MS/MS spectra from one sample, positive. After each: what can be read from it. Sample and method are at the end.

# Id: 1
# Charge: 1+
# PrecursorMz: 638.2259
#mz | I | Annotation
182.0814 | 999 | C9H12NO3+
165.0549 | 699 | C9H9O3+
136.0759 | 544 | C8H10NO+
123.0441 | 100 | C7H7O2+
183.0849 | 86 | 
147.0442 | 77 | C9H7O2+
166.0585 | 59 | 
119.0493 | 58 | C8H7O+
152.0570 | 52 | 
137.0792 | 49 | 
86.0966 | 47 | C5H12N+
84.0810 | 42 | C5H10N+
97.0284 | 24 | 
//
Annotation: Ion formula probably C26H40NO17+. Likely class: Carboxylic acids and derivatives. Confidence 0.65. tR 0.4 min.

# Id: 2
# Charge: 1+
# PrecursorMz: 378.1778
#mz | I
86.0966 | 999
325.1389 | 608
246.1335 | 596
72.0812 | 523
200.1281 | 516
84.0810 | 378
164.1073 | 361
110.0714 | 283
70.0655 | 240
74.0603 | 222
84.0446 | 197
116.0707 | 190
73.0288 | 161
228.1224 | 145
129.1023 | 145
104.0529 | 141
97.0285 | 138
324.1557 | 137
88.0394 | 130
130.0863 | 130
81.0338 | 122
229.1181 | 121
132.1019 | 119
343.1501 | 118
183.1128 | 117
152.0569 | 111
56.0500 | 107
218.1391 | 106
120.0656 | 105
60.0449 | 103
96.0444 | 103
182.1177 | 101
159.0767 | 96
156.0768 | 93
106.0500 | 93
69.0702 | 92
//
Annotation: By mass alone: 159.0767 C6H11N2O3+, 156.0768 C6H10N3O2+, 116.0707 C5H10NO2+, 106.0500 C3H8NO3+, 88.0394 C3H6NO2+, 86.0966 C5H12N+, 84.0810 C5H10N+, 84.0446 C4H6NO+, 81.0338 C5H5O+, 74.0603 C3H8NO+, 73.0288 C3H5O2+, 72.0812 C4H10N+, 70.0655 C4H8N+, 69.0702 C5H9+, 60.0449 C2H6NO+, 56.0500 C3H6N+. Possible markers: 86.0966 (leucine or isoleucine immonium), 84.0810 (lysine or pipecolate immonium), 84.0446 (glutamate or glutamine fragment). Formula candidates: C17H24N5O5+ (score 0.21, explains 96%). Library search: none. tR 0.5 min.

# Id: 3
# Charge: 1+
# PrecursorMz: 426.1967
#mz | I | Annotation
246.1339 | 999 | C11H20NO5+
136.0759 | 919 | C8H10NO+
276.1441 | 714 | C12H22NO6+
86.0966 | 699 | C5H12N+
84.0810 | 681 | C5H10N+
210.1128 | 595 | C11H16NO3+
200.1282 | 552 | C10H18NO3+
110.0714 | 487 | 
70.0655 | 481 | C4H8N+
228.1234 | 435 | C11H18NO4+
408.1870 | 357 | C17H30NO10+ loss of H2O
258.1334 | 337 | C12H20NO5+
73.0288 | 307 | C3H5O2+
85.0286 | 303 | C4H5O2+
230.1387 | 256 | C11H20NO4+
116.0708 | 224 | C5H10NO2+
132.1022 | 215 | C6H14NO2+
97.0285 | 208 | C5H5O2+
164.1071 | 199 | C10H14NO+
84.0446 | 198 | C4H6NO+
130.0864 | 198 | C6H12NO2+
72.0812 | 195 | C4H10N+
88.0395 | 193 | C3H6NO2+
265.1186 | 180 | 
218.1390 | 174 | C10H20NO4+
129.1022 | 132 | 
247.1370 | 117 | 
156.0769 | 116 | 
175.1200 | 115 | 
137.0458 | 115 | 
69.0338 | 113 | C4H5O+
134.0449 | 110 | C4H8NO4+
118.0864 | 109 | C5H12NO2+
102.0552 | 107 | C4H8NO2+
362.1809 | 107 | C16H28NO8+ loss of CH2O2 + H2O
144.1020 | 107 | C7H14NO2+
//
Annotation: Ion C17H32NO11+, likely [M+H]+ of C17H31NO11; structure open. Confidence 0.89. tR 0.5 min.

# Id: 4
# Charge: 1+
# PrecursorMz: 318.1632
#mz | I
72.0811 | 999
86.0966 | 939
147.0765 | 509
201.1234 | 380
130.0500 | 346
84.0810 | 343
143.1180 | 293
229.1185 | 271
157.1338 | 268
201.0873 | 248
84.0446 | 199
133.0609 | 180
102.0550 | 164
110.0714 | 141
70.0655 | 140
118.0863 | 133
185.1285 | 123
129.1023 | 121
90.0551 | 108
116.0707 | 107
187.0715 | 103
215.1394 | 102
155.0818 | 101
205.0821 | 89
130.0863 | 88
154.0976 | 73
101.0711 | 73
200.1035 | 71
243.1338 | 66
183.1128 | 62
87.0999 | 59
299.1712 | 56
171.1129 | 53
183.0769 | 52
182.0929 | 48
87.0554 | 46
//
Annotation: By mass alone: 147.0765 C5H11N2O3+, 118.0863 C5H12NO2+, 116.0707 C5H10NO2+, 102.0550 C4H8NO2+, 101.0711 C4H9N2O+, 90.0551 C3H8NO2+, 86.0966 C5H12N+, 84.0810 C5H10N+, 84.0446 C4H6NO+, 72.0811 C4H10N+, 70.0655 C4H8N+. Possible markers: 86.0966 (leucine or isoleucine immonium), 84.0810 (lysine or pipecolate immonium), 84.0446 (glutamate or glutamine fragment). Formula: undetermined. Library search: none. tR 0.5 min.

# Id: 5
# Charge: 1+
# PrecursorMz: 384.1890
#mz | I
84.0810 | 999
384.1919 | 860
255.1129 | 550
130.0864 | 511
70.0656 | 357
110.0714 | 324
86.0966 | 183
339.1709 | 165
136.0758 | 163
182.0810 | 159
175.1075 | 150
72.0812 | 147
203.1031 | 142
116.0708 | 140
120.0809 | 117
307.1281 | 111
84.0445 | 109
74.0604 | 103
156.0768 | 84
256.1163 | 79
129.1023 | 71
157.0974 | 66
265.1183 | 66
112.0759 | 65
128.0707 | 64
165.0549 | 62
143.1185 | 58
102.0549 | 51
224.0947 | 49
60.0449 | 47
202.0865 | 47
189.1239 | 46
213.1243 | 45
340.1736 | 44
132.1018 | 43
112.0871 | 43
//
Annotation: By mass alone: 156.0768 C6H10N3O2+, 143.1185 C7H15N2O+, 116.0708 C5H10NO2+, 102.0549 C4H8NO2+, 86.0966 C5H12N+, 84.0810 C5H10N+, 84.0445 C4H6NO+, 74.0604 C3H8NO+, 72.0812 C4H10N+, 70.0656 C4H8N+. Possible markers: 86.0966 (leucine or isoleucine immonium), 84.0810 (lysine or pipecolate immonium), 70.0656 (proline immonium). Formula: undetermined. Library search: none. tR 0.6 min.

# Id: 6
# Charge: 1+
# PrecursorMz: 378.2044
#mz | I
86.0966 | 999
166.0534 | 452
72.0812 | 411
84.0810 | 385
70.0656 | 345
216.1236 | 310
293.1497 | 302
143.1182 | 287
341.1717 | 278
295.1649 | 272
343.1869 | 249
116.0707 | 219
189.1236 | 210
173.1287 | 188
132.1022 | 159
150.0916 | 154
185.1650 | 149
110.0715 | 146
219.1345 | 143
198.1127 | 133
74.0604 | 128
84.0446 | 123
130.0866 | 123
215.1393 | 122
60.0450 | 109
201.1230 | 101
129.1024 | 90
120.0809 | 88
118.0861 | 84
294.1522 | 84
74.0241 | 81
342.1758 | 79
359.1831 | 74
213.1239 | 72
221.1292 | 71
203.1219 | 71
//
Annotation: By mass alone: 130.0866 C6H12NO2+, 118.0861 C5H12NO2+, 116.0707 C5H10NO2+, 86.0966 C5H12N+, 84.0810 C5H10N+, 84.0446 C4H6NO+, 74.0604 C3H8NO+, 74.0241 C2H4NO2+, 72.0812 C4H10N+, 70.0656 C4H8N+, 60.0450 C2H6NO+. Possible markers: 86.0966 (leucine or isoleucine immonium), 84.0810 (lysine or pipecolate immonium), 70.0656 (proline immonium). Formula: undetermined. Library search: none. tR 0.6 min.

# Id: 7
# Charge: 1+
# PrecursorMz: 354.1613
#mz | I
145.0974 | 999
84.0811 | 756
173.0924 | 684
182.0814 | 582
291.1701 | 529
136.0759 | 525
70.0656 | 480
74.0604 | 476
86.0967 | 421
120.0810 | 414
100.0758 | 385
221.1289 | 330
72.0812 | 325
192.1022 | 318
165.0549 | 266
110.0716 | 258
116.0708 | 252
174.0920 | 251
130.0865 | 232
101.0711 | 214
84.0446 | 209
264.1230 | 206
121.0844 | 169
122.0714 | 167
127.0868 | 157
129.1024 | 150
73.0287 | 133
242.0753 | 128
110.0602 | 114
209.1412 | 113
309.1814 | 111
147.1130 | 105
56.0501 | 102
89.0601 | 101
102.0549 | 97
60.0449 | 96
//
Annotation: By mass alone: 147.1130 C6H15N2O2+, 145.0974 C6H13N2O2+, 116.0708 C5H10NO2+, 102.0549 C4H8NO2+, 101.0711 C4H9N2O+, 89.0601 C4H9O2+, 86.0967 C5H12N+, 84.0811 C5H10N+, 84.0446 C4H6NO+, 74.0604 C3H8NO+, 73.0287 C3H5O2+, 72.0812 C4H10N+, 70.0656 C4H8N+, 60.0449 C2H6NO+, 56.0501 C3H6N+. Possible markers: 86.0967 (leucine or isoleucine immonium), 84.0811 (lysine or pipecolate immonium), 84.0446 (glutamate or glutamine fragment). Formula: undetermined. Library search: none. tR 0.7 min.

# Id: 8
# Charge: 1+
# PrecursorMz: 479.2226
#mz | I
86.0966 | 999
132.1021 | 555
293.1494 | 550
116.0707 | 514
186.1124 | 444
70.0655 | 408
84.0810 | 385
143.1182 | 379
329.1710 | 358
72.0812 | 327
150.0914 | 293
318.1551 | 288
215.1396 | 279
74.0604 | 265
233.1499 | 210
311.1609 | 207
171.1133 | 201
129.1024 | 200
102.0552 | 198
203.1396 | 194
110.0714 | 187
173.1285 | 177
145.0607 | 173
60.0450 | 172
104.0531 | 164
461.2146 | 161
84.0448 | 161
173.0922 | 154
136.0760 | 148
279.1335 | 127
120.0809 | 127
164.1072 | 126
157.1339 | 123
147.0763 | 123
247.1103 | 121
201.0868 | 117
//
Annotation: Formula candidates: C20H35N2O11+ (score 0.61, explains 94%). The first would be C20H34N2O11 as [M+H]+. Under C20H35N2O11+: fragment formulas: 461.2146 C20H33N2O10+, 329.1710 C15H25N2O6+, 318.1551 C14H24NO7+, 311.1609 C15H23N2O5+, 233.1499 C10H21N2O4+, 215.1396 C10H19N2O3+, 203.1396 C9H19N2O3+, 201.0868 C8H13N2O4+, 186.1124 C9H16NO3+, 173.1285 C8H17N2O2+, 173.0922 C7H13N2O3+, 171.1133 C8H15N2O2+, 164.1072 C10H14NO+, 157.1339 C8H17N2O+, 150.0914 C9H12NO+, 147.0763 C5H11N2O3+, 145.0607 C5H9N2O3+, 143.1182 C7H15N2O+, 136.0760 C8H10NO+, 132.1021 C6H14NO2+, 129.1024 C6H13N2O+, 116.0707 C5H10NO2+, 102.0552 C4H8NO2+, 86.0966 C5H12N+, 84.0810 C5H10N+, 84.0448 C4H6NO+, 74.0604 C3H8NO+, 72.0812 C4H10N+, 70.0655 C4H8N+, 60.0450 C2H6NO+. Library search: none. tR 0.7 min.

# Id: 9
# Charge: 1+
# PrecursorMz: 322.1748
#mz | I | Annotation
322.1763 | 999 | precursor
267.1339 | 394 | C13H19N2O4+ loss of C3H5N
86.0966 | 352 | C5H12N+
221.1288 | 273 | C12H17N2O2+
84.0810 | 266 | C5H10N+
70.0655 | 220 | C4H8N+
72.0812 | 194 | C4H10N+
304.1656 | 101 | C16H22N3O3+ loss of H2O
255.1342 | 93 | C12H19N2O4+ loss of C4H5N
60.0561 | 83 | 
116.0707 | 81 | C5H10NO2+
268.1367 | 81 | 
234.1599 | 76 | C13H20N3O+ loss of C3H4O3
132.1021 | 76 | C6H14NO2+
108.0445 | 76 | C6H6NO+
110.0714 | 73 | C5H8N3+
129.1025 | 69 | C6H13N2O+
130.0864 | 69 | C6H12NO2+
143.1181 | 66 | C7H15N2O+
258.1345 | 60 | 
84.0447 | 46 | C4H6NO+
96.0446 | 45 | C5H6NO+
262.1913 | 45 | 
153.0659 | 43 | C7H9N2O2+
133.0760 | 42 | C8H9N2+
286.1264 | 41 | 
216.1504 | 41 | C13H18N3+
74.0604 | 41 | C3H8NO+
147.1130 | 39 | C6H15N2O2+
189.1238 | 39 | C8H17N2O3+
285.1444 | 39 | 
304.1360 | 39 | 
102.0552 | 38 | C4H8NO2+
222.1324 | 38 | 
235.1441 | 38 | C13H19N2O2+ loss of C3H5NO2
127.0866 | 37 | C6H11N2O+
//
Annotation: Ion C16H24N3O4+, likely [M+H]+ of C16H23N3O4; structure open. Confidence 0.73. tR 0.7 min.

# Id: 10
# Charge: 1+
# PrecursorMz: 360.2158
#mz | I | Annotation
86.0966 | 999 | C5H12N+
185.1650 | 426 | C10H21N2O+
72.0811 | 307 | C4H10N+
129.1023 | 224 | C6H13N2O+
230.0774 | 212 | C8H12N3O5+
84.0810 | 179 | C5H10N+
213.1600 | 164 | C11H21N2O2+
88.0395 | 150 | C3H6NO2+
202.0824 | 117 | C7H12N3O4+
185.0560 | 113 | C7H9N2O4+
87.0555 | 110 | C3H7N2O+
184.0720 | 109 | C7H10N3O3+
148.0606 | 81 | C5H10NO4+
247.1292 | 75 | C10H19N2O5+
132.1020 | 71 | C6H14NO2+
70.0655 | 69 | C4H8N+
166.0865 | 65 | C9H12NO2+
212.0668 | 64 | 
298.1391 | 59 | C13H20N3O5+ loss of C3H10O
280.1289 | 56 | C13H18N3O4+ loss of C3H12O2
186.1687 | 51 | 
143.0452 | 48 | C5H7N2O3+
327.1185 | 47 | 
167.0454 | 45 | C7H7N2O3+
212.0919 | 43 | C10H14NO4+
69.0703 | 42 | C5H9+
213.0507 | 41 | 
70.0291 | 41 | C3H4NO+
201.1235 | 36 | 
87.0999 | 34 | 
195.0402 | 33 | 
157.0610 | 32 | 
115.0503 | 31 | 
326.1352 | 31 | 
98.0238 | 31 | 
157.1336 | 29 | 
//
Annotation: Tentatively Leu-Val-Glu, CC(C)CC(N)C(=O)NC(C(=O)NC(CCC(=O)O)C(=O)O)C(C)C or a related isomer (C16H29N3O6, [M+H]+). Likely class: Polypeptides. Confidence 0.51. tR 0.7 min.
Possible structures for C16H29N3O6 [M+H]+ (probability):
Val-Ile-Glu, CCC(C)C(NC(=O)C(N)C(C)C)C(=O)NC(CCC(=O)O)C(=O)O (0.06)
Leu-Val-Glu, CC(C)CC(N)C(=O)NC(C(=O)NC(CCC(=O)O)C(=O)O)C(C)C (0.04)
Ile-Val-Glu, CCC(C)C(N)C(=O)NC(C(=O)NC(CCC(=O)O)C(=O)O)C(C)C (0.04)
not listed (0.86)

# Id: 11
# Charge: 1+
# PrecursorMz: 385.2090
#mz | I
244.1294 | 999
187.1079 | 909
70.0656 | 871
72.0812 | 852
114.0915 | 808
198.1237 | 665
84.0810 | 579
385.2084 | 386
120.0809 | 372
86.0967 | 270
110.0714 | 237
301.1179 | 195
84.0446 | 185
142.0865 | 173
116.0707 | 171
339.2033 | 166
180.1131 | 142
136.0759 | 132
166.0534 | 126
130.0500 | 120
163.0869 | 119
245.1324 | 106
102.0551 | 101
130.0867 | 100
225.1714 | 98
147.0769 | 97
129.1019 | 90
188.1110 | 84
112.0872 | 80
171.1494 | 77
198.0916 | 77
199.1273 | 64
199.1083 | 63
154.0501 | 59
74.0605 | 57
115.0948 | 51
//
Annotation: Losses from the precursor: CH2O2 to 339.2033. By mass alone: 130.0867 C6H12NO2+, 130.0500 C5H8NO3+, 116.0707 C5H10NO2+, 102.0551 C4H8NO2+, 86.0967 C5H12N+, 84.0810 C5H10N+, 84.0446 C4H6NO+, 74.0605 C3H8NO+, 72.0812 C4H10N+, 70.0656 C4H8N+. Possible markers: 86.0967 (leucine or isoleucine immonium), 84.0810 (lysine or pipecolate immonium), 84.0446 (glutamate or glutamine fragment). Formula candidates: C17H29N4O6+ (score 0.44, explains 96%). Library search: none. tR 0.8 min.

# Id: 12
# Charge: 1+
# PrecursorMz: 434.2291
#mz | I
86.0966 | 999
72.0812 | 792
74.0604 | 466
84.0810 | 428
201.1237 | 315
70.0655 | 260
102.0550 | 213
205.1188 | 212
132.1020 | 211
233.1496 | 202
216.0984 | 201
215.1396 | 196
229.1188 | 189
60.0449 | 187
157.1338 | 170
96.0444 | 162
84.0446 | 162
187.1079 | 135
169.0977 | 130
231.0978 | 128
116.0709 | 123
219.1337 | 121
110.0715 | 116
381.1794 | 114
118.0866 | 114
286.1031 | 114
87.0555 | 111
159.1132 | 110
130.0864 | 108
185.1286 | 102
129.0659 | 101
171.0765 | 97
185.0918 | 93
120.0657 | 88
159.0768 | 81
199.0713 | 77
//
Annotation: By mass alone: 171.0765 C7H11N2O3+, 159.0768 C6H11N2O3+, 129.0659 C5H9N2O2+, 118.0866 C5H12NO2+, 116.0709 C5H10NO2+, 102.0550 C4H8NO2+, 87.0555 C3H7N2O+, 86.0966 C5H12N+, 84.0810 C5H10N+, 84.0446 C4H6NO+, 74.0604 C3H8NO+, 72.0812 C4H10N+, 70.0655 C4H8N+, 60.0449 C2H6NO+. Possible markers: 86.0966 (leucine or isoleucine immonium), 84.0810 (lysine or pipecolate immonium), 84.0446 (glutamate or glutamine fragment). Formula candidates: C22H32N3O6+ (score 0.33, explains 100%). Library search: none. tR 0.9 min.

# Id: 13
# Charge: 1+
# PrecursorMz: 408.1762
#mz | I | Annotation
70.0656 | 999 | C4H8N+
136.0759 | 531 | C8H10NO+
182.0814 | 530 | C9H12NO3+
181.0974 | 462 | C9H13N2O2+
209.0924 | 344 | C10H13N2O3+
120.0809 | 267 | 
116.0707 | 244 | C5H10NO2+
86.0967 | 232 | C5H12N+
165.0550 | 209 | C9H9O3+
84.0446 | 174 | C4H6NO+
84.0810 | 172 | C5H10N+
234.1240 | 114 | C12H16N3O2+
187.1080 | 103 | C8H15N2O3+
72.0812 | 99 | C4H10N+
265.1178 | 83 | C13H17N2O4+
195.0763 | 80 | C9H11N2O3+
325.1432 | 73 | 
130.0865 | 72 | C6H12NO2+
322.1741 | 72 | 
102.0550 | 70 | C4H8NO2+
147.1129 | 69 | C6H15N2O2+
96.0445 | 69 | C5H6NO+
199.1079 | 66 | C9H15N2O3+
279.1348 | 65 | C14H19N2O4+
132.1022 | 65 | C6H14NO2+
129.1024 | 64 | C6H13N2O+
229.1193 | 63 | C10H17N2O4+
167.0818 | 56 | C8H11N2O2+
183.0853 | 52 | 
227.1027 | 51 | C10H15N2O4+
293.1134 | 50 | C14H17N2O5+
212.0909 | 48 | C10H14NO4+
138.0535 | 48 | 
110.0715 | 46 | C5H8N3+
166.0867 | 46 | C9H12NO2+
259.0750 | 46 | C18H11O2+
//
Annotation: Tentatively Glu-Pro-Tyr, NC(CCC(=O)O)C(=O)N1CCCC1C(=O)NC(Cc1ccc(O)cc1)C(=O)O or a related isomer (C19H25N3O7, [M+H]+). Confidence 0.63. tR 1.0 min.
Possible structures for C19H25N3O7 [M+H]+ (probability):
Glu-Pro-Tyr, NC(CCC(=O)O)C(=O)N1CCCC1C(=O)NC(Cc1ccc(O)cc1)C(=O)O (0.63)
not listed (0.37)

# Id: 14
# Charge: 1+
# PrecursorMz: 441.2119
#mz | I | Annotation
188.0708 | 999 | C11H10NO2+
166.0865 | 870 | C9H12NO2+
237.1236 | 460 | C12H17N2O3+
120.0810 | 304 | 
205.0975 | 301 | C11H13N2O2+
146.0602 | 189 | C9H8NO+
70.0655 | 174 | C4H8N+
86.0966 | 126 | C5H12N+
189.0744 | 108 | 
116.0705 | 102 | C5H10NO2+
84.0809 | 97 | C5H10N+
136.0759 | 93 | C8H10NO+
167.0901 | 91 | 
110.0712 | 84 | C5H8N3+
215.1392 | 79 | C10H19N2O3+
72.0812 | 76 | C4H10N+
191.1180 | 72 | C11H15N2O+
238.1272 | 71 | 
327.1268 | 57 | 
129.1020 | 52 | C6H13N2O+
118.0864 | 42 | C5H12NO2+
166.0535 | 38 | 
140.0685 | 37 | 
130.0864 | 37 | 
144.0810 | 34 | 
441.2155 | 34 | precursor
84.0447 | 31 | 
206.1007 | 31 | 
85.0287 | 29 | 
229.1549 | 29 | 
121.0842 | 28 | 
56.0501 | 27 | 
192.1021 | 27 | 
102.0552 | 27 | 
//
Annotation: Ion C23H29N4O5+, likely [M+H]+ of C23H28N4O5; structure open. Confidence 0.73. tR 1.1 min.

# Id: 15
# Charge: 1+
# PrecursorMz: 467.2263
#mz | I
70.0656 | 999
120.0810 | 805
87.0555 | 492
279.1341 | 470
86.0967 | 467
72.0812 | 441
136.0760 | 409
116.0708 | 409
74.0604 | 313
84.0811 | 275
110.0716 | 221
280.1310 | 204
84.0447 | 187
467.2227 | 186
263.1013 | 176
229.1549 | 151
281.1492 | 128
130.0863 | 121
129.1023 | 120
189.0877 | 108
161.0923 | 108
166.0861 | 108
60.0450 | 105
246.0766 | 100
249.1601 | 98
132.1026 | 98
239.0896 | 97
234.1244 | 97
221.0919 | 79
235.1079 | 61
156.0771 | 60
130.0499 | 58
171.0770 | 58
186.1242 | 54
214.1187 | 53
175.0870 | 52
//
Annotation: By mass alone: 161.0923 C6H13N2O3+, 136.0760 C8H10NO+, 132.1026 C6H14NO2+, 130.0499 C5H8NO3+, 116.0708 C5H10NO2+, 87.0555 C3H7N2O+, 86.0967 C5H12N+, 84.0811 C5H10N+, 84.0447 C4H6NO+, 74.0604 C3H8NO+, 72.0812 C4H10N+, 70.0656 C4H8N+, 60.0450 C2H6NO+. Possible markers: 136.0760 (tyrosine immonium), 86.0967 (leucine or isoleucine immonium), 84.0811 (lysine or pipecolate immonium). Formula: undetermined. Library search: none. tR 1.1 min.

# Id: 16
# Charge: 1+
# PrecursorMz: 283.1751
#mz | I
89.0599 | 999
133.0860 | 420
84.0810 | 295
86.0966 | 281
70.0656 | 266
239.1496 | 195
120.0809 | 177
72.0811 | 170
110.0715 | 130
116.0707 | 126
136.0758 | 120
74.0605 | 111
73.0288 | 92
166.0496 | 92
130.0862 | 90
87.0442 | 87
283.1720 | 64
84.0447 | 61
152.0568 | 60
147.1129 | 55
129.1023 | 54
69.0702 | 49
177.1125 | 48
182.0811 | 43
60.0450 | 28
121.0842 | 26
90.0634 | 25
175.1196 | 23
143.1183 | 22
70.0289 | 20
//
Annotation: By mass alone: 147.1129 C6H15N2O2+, 116.0707 C5H10NO2+, 89.0599 C4H9O2+, 86.0966 C5H12N+, 84.0810 C5H10N+, 84.0447 C4H6NO+, 74.0605 C3H8NO+, 73.0288 C3H5O2+, 72.0811 C4H10N+, 70.0656 C4H8N+. Possible markers: 89.0599 (polyethylene glycol unit), 86.0966 (leucine or isoleucine immonium), 84.0810 (lysine or pipecolate immonium). Formula: undetermined. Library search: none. tR 1.3 min.

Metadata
Source: Mus musculus
MS platform: QExactive
Material: feces
Strain: DBA/2J
Time: 1 week
Study: Mouse Paroxetine administration
Keywords: fecal metabolome, paroxetine, mouse
